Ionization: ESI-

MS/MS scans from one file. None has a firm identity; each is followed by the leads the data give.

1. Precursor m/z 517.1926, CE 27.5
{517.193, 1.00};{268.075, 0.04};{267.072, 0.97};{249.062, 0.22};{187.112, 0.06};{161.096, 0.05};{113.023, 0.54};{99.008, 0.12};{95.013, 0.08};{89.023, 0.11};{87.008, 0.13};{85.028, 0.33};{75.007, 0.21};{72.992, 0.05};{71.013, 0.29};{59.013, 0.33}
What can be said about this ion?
Ranked ion formulas (unconfirmed): C24H29N4O9- 0.10.

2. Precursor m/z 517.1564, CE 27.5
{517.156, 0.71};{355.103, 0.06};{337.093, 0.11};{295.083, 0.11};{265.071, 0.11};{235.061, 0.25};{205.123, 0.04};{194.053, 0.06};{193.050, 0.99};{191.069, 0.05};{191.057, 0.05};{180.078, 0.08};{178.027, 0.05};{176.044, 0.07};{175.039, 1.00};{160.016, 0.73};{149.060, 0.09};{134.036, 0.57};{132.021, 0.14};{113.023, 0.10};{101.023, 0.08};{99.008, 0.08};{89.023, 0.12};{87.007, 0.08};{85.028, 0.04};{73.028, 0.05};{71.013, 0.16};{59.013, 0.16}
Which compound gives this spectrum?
[M-H]- of C22H30O14; a weak lead is COc1cc(C=CC(=O)OCC2OC(CO)(OC3OC(CO)C(O)C(O)C3O)C(O)C2O)ccc1O or something close to it. Class: Cinnamic acids and derivatives. (p = 0.52).
Peak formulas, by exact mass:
  134.036: C8H6O2-•
  149.060: C9H9O2-
  175.039: C10H7O3-
  193.050: C10H9O4-
  205.123: C13H17O2-
  235.061: C12H11O5-
  265.071: C13H13O6-
  295.083: C14H15O7-
  337.093: C16H17O8- loss of C6H12O6
  355.103: C16H19O9- loss of C6H10O5
  517.156: precursor
Possible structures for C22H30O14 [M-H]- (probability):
  Arillatose B, COc1cc(C=CC(=O)OCC2OC(OC3(CO)OC(CO)C(O)C3O)C(O)C(O)C2O)ccc1O, p=16%
  COc1cc(C=CC(=O)OCC2OC(CO)(OC3OC(CO)C(O)C(O)C3O)C(O)C2O)ccc1O, p=7%
  something else, p=77%

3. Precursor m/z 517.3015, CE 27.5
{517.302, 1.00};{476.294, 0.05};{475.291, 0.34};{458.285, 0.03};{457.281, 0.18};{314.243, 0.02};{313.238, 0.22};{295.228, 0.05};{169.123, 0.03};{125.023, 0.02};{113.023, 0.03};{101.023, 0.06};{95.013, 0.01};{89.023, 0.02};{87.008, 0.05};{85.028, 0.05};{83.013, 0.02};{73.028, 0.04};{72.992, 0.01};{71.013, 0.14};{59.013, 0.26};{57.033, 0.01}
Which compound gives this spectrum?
Ranked ion formulas (unconfirmed): C27H41N4O6- 0.11. Mass differences fit C2H2O to 475.291, C2H4O2 to 457.281.

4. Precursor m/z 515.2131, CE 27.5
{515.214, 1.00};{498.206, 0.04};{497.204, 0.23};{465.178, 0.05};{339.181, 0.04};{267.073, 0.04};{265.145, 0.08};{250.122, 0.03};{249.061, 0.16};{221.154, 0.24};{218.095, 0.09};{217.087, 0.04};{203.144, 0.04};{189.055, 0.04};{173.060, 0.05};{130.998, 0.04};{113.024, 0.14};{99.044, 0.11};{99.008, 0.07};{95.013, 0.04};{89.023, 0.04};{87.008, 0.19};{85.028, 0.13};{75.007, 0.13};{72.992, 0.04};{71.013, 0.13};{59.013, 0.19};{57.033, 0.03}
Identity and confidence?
Ranked ion formulas (unconfirmed): C25H31N4O8- 0.09. Mass differences fit H2O to 497.204, C6H8O6 to 339.181.

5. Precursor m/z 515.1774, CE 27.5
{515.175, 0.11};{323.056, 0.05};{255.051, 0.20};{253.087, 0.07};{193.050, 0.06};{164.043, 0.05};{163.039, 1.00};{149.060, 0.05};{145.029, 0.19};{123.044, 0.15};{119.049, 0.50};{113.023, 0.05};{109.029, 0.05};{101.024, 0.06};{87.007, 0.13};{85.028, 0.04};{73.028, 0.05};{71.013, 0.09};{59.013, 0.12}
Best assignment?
Reads as metal adduct ion. (p = 0.50)

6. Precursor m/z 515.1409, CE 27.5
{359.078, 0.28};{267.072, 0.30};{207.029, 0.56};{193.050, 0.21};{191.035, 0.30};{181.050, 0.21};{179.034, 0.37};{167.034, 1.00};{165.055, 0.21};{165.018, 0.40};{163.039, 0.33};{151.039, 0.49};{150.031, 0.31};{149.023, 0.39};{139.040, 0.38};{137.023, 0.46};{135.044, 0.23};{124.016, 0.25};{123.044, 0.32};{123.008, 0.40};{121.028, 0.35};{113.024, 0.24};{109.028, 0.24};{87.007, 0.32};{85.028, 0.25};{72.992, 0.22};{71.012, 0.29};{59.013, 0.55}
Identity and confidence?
Ranked ion formulas (unconfirmed): C23H23N4O10- 0.11. Mass differences fit C12H20O10 to 191.035. By mass alone: 150.031 C6H4N3O2-.

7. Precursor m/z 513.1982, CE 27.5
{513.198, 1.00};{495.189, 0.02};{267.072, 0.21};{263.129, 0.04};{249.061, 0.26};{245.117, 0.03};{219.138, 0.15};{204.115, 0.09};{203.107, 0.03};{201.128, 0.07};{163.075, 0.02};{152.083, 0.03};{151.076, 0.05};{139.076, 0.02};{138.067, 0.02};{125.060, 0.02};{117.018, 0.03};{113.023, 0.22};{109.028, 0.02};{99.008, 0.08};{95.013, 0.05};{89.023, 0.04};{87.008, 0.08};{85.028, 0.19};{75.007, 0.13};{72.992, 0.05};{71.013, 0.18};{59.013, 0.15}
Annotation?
By mass alone: 152.083 C7H10N3O-, 138.067 C6H8N3O-.

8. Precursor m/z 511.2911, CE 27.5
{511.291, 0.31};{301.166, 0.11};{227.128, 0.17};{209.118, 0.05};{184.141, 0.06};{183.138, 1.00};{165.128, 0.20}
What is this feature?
Ion formula probably C27H43O9-.
Peak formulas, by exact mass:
  165.128: C11H17O-
  183.138: C11H19O2-
  209.118: C12H17O3-
  227.128: C12H19O4-
  301.166: C15H25O6-
  511.291: precursor

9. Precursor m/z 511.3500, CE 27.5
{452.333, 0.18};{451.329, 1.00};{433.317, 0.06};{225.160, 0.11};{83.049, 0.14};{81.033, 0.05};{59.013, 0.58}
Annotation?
Ion formula probably C26H47N4O6-. Class: Lactams. (p = 0.85).
Peak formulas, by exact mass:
  225.160: C12H21N2O2-
  433.317: C24H41N4O3- loss of C2H6O3
  451.329: C24H43N4O4- loss of C2H4O2

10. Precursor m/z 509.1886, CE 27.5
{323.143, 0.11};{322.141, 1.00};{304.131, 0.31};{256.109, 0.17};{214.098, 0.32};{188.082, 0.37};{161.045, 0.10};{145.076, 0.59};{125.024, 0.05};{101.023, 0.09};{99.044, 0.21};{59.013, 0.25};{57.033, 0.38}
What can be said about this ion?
C22H29N4O10-; most likely C22H30N4O10 as [M-H]-. No structure assigned. (p = 0.78).
Peak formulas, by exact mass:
  125.024: C6H5O3-
  145.076: C9H9N2-
  161.045: C6H9O5-
  188.082: C10H10N3O-
  214.098: C12H12N3O-
  256.109: C14H14N3O2-
  304.131: C15H18N3O4-
  322.141: C15H20N3O5- loss of C7H9NO5

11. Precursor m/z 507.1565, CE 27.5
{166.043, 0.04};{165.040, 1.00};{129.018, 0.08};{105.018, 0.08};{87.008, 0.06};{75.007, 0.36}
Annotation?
Ranked ion formulas (unconfirmed): C22H29N4O6P2- 0.15; C18H27N4O13- 0.08.

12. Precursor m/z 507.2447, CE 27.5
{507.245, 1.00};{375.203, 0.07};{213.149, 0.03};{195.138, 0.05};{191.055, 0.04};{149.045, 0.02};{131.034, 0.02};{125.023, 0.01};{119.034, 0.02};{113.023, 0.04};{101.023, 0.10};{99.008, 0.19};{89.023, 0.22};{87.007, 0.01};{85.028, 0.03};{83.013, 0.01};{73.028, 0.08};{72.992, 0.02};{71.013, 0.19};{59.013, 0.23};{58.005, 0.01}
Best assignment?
Ion formula probably C23H39O12-. This spectrum alone may not be enough to confirm it.

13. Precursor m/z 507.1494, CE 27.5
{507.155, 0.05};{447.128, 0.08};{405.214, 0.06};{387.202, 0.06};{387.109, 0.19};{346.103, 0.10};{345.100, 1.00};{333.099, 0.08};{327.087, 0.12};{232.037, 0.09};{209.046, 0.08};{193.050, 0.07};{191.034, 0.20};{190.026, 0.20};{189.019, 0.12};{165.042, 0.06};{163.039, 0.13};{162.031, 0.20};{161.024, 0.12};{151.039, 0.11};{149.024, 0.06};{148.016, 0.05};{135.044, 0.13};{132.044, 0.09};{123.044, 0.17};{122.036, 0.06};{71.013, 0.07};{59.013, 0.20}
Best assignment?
C24H27O12-; most likely C24H28O12 as [M-H]-. No structure assigned. (p = 0.97).
Peak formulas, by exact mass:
  123.044: C7H7O2-
  135.044: C8H7O2-
  149.024: C8H5O3-
  151.039: C8H7O3-
  161.024: C9H5O3-
  162.031: C9H6O3-•
  163.039: C9H7O3-
  190.026: C10H6O4-•
  191.034: C10H7O4-
  193.050: C10H9O4-
  209.046: C10H9O5-
  327.087: C18H15O6- loss of C6H12O6
  333.099: C17H17O7- loss of C7H10O5
  387.109: C20H19O8- loss of C4H8O4
  447.128: C22H23O10- loss of C2H4O2
  507.155: precursor

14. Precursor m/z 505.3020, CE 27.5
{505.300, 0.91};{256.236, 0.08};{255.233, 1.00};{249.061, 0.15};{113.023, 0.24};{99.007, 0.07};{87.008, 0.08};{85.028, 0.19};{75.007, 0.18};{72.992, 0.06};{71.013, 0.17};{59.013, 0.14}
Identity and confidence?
Ranked ion formulas (unconfirmed): C26H41N4O6- 0.15.

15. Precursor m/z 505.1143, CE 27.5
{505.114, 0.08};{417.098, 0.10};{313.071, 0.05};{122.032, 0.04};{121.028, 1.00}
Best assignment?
Ranked ion formulas (unconfirmed): C28H17N4O6- 0.13.

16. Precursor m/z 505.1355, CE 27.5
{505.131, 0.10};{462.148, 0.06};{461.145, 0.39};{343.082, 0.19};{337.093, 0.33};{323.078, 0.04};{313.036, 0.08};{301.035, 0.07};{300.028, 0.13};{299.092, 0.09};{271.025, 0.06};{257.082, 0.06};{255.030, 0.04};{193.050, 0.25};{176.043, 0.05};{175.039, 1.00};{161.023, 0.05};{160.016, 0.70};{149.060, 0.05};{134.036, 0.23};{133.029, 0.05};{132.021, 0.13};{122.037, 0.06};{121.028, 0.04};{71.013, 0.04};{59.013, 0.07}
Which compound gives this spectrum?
C24H25O12-; most likely C24H26O12 as [M-H]-. No structure assigned. (p = 0.88).
Peak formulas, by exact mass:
  133.029: C8H5O2-
  134.036: C8H6O2-•
  175.039: C10H7O3-
  193.050: C10H9O4-
  257.082: C15H13O4-
  299.092: C17H15O5-
  300.028: C15H8O7-•
  301.035: C15H9O7-
  313.036: C16H9O7- loss of C8H16O5
  323.078: C15H15O8- loss of C9H10O4
  337.093: C16H17O8- loss of C8H8O4
  343.082: C18H15O7- loss of C6H10O5
  461.145: C23H25O10- loss of CO2
  505.131: precursor

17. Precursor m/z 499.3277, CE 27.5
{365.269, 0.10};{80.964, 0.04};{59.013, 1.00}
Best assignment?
Ion formula probably C27H47O8-.

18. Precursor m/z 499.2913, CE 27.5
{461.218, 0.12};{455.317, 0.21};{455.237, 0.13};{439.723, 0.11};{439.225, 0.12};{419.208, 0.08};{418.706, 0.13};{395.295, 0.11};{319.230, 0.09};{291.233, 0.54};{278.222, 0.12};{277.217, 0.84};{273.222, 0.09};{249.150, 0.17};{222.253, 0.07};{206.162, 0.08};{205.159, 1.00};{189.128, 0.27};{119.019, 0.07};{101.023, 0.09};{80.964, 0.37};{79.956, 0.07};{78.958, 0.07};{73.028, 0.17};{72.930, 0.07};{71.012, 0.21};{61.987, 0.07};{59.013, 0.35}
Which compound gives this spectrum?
Ion formula probably C26H43O9-. This spectrum alone may not be enough to confirm it. (p = 0.56).
Peak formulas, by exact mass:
  189.128: C13H17O-
  205.159: C14H21O-
  249.150: C15H21O3-
  273.222: C19H29O-
  277.217: C18H29O2-
  291.233: C19H31O2-
  419.208: C23H31O7- loss of C3H12O2

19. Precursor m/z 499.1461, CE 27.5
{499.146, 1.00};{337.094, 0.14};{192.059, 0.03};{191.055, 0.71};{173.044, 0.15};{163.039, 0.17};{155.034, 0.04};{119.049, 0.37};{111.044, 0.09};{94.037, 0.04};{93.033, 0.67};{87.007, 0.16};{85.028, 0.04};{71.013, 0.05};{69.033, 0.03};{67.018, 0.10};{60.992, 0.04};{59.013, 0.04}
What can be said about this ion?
Ranked ion formulas (unconfirmed): C23H23N4O9- 0.12. Mass differences fit C6H10O5 to 337.094.
